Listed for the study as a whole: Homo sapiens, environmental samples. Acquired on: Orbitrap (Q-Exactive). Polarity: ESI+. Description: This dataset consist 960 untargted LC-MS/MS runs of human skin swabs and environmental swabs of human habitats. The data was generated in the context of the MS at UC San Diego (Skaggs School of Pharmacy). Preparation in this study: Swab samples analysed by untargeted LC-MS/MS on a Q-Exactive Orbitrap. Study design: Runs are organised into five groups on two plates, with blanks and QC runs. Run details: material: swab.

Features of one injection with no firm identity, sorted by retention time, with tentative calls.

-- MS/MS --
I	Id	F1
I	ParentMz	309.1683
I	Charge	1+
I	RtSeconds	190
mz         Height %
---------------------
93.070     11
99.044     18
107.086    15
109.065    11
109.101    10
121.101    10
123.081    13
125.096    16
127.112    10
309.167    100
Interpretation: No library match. Tentative formulas, best first: C17H25O5+ 0.39. Fragments with one fitting formula: 127.112 C8H15O+, 121.101 C9H13+, 109.101 C8H13+, 109.065 C7H9O+, 107.086 C8H11+, 99.044 C5H7O2+, 93.070 C7H9+.

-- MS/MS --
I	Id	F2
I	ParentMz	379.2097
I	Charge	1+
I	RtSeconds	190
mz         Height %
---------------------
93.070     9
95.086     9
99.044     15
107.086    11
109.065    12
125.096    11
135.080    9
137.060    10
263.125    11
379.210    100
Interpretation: C21H31O6+; most likely C21H30O6 as [M+H]+. No structure assigned.
Peak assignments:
93.070 = C7H9+
95.086 = C7H11+
99.044 = C5H7O2+
107.086 = C8H11+
109.065 = C7H9O+
135.080 = C9H11O+
137.060 = C8H9O2+
379.210 = precursor

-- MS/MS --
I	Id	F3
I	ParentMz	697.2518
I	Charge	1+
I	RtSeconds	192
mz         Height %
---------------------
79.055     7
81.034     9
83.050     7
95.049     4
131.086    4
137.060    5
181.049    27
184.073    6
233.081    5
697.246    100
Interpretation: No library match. No formula scored well. Fragments with one fitting formula: 131.086 C10H11+, 95.049 C6H7O+, 83.050 C5H7O+, 81.034 C5H5O+, 79.055 C6H7+.

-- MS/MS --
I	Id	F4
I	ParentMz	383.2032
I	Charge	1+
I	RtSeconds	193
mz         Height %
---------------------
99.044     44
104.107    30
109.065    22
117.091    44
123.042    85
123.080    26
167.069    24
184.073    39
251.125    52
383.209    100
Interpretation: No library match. No formula scored well. Fragments with one fitting formula: 117.091 C6H13O2+, 109.065 C7H9O+, 104.107 C5H14NO+, 99.044 C5H7O2+. Possible markers: 104.107 (choline).

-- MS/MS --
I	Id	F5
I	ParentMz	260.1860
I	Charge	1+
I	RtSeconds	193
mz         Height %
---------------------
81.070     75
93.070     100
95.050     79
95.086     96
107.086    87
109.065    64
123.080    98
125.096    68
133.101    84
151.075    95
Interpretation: Ion formula C13H26NO4+; adduct and structure open. This scan alone may not settle the call.

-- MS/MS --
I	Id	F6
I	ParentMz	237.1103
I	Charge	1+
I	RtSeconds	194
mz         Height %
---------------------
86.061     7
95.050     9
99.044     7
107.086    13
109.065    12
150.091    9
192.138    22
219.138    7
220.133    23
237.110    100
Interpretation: Tentative composition C11H18NaO4+. This ion alone may not settle the call.
Peak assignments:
95.050 = C6H7O+
99.044 = C5H7O2+
107.086 = C8H11+
109.065 = C7H9O+
237.110 = precursor

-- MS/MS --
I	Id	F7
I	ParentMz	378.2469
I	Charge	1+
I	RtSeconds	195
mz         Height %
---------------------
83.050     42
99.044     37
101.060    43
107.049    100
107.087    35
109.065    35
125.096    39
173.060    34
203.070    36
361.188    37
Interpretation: Tentative composition C18H36NO7+. This ion alone may not settle the call.
Peak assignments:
83.050 = C5H7O+
99.044 = C5H7O2+
101.060 = C5H9O2+
107.049 = C7H7O+
109.065 = C7H9O+
173.060 = C11H9O2+
203.070 = C12H11O3+

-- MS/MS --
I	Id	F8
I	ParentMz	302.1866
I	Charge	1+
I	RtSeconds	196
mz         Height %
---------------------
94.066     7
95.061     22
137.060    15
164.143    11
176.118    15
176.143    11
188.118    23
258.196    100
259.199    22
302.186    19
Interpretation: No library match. Tentative formulas, best first: C17H24N3O2+ 0.80. Top candidate: [M+H]+ of C17H23N3O2. Under C17H24N3O2+: fragments: 258.196 C16H24N3+, 188.118 C11H14N3+, 176.143 C12H18N+, 176.118 C10H14N3+, 164.143 C11H18N+, 137.060 C8H9O2+, 95.061 C5H7N2+, 94.066 C6H8N+. Losses from the precursor: CO2 to 258.196.

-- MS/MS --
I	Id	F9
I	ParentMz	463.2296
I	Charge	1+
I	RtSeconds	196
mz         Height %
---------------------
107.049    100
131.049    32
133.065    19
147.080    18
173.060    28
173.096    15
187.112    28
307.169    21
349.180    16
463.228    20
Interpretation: Tentatively OCC1OC(OC(CCCCc2ccc(O)cc2)CCc2ccc(O)cc2)C(O)C(O)C1O or a related isomer (C25H34O8, [M+H]+).
Peak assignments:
107.049 = C7H7O+
131.049 = C9H7O+
133.065 = C9H9O+
147.080 = C10H11O+
173.060 = C11H9O2+
173.096 = C12H13O+
187.112 = C13H15O+
349.180 = C23H25O3+
463.228 = precursor

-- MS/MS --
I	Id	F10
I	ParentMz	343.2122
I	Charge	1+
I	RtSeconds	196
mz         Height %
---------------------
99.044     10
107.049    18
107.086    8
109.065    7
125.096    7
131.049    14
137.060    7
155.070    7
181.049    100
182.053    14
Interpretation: Tentative composition C18H31O6+. This scan alone may not settle the call.
Peak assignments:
99.044 = C5H7O2+
107.049 = C7H7O+
107.086 = C8H11+
109.065 = C7H9O+
131.049 = C9H7O+
137.060 = C8H9O2+
155.070 = C8H11O3+
181.049 = C9H9O4+

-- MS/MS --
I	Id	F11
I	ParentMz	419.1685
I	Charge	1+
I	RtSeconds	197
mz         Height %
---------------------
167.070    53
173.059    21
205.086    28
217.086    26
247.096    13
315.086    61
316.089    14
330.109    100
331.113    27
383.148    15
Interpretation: Likely syringaresinol, COc1cc(C2OCC3C(c4cc(OC)c(O)c(OC)c4)OCC23)cc(OC)c1O or a close isomer (C22H26O8, [M+H]+).
Possible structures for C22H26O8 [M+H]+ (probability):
syringaresinol, COc1cc(C2OCC3C(c4cc(OC)c(O)c(OC)c4)OCC23)cc(OC)c1O (0.33)
none of these (0.67)
Peak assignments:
167.070 = C9H11O3+
173.059 = C11H9O2+
205.086 = C12H13O3+
217.086 = C13H13O3+
247.096 = C14H15O4+
315.086 = C17H15O6+
330.109 = C18H18O6+•
383.148 = C22H23O6+

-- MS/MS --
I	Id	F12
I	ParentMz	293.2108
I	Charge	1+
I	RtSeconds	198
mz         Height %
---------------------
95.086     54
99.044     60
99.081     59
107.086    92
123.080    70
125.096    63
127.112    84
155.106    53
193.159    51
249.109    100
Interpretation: Ion formula C18H29O3+; adduct and structure open.
Peak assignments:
95.086 = C7H11+
99.044 = C5H7O2+
99.081 = C6H11O+
107.086 = C8H11+
127.112 = C8H15O+
155.106 = C9H15O2+
193.159 = C13H21O+

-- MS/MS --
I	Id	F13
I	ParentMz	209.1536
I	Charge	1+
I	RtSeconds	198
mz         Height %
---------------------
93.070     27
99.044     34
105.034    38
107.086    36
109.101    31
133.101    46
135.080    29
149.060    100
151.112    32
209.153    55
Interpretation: Ion formula C13H21O2+; adduct and structure open.
Peak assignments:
93.070 = C7H9+
99.044 = C5H7O2+
105.034 = C7H5O+
107.086 = C8H11+
109.101 = C8H13+
133.101 = C10H13+
135.080 = C9H11O+
151.112 = C10H15O+
209.153 = precursor

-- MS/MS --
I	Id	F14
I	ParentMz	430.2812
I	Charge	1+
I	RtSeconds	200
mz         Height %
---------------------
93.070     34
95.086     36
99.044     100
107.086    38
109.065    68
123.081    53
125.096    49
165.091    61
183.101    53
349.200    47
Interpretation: Tentative composition C22H40NO7+. This scan alone may not settle the call.
Peak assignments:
93.070 = C7H9+
95.086 = C7H11+
99.044 = C5H7O2+
107.086 = C8H11+
109.065 = C7H9O+
165.091 = C10H13O2+
183.101 = C10H15O3+
349.200 = C20H29O5+

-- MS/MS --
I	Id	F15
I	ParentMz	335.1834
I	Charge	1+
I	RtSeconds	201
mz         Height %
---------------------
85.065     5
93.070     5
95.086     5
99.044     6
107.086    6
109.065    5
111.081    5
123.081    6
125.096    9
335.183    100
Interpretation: Tentative composition C17H28NaO5+. This scan alone may not settle the call.
Peak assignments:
85.065 = C5H9O+
93.070 = C7H9+
95.086 = C7H11+
99.044 = C5H7O2+
107.086 = C8H11+
109.065 = C7H9O+
111.081 = C7H11O+
335.183 = precursor
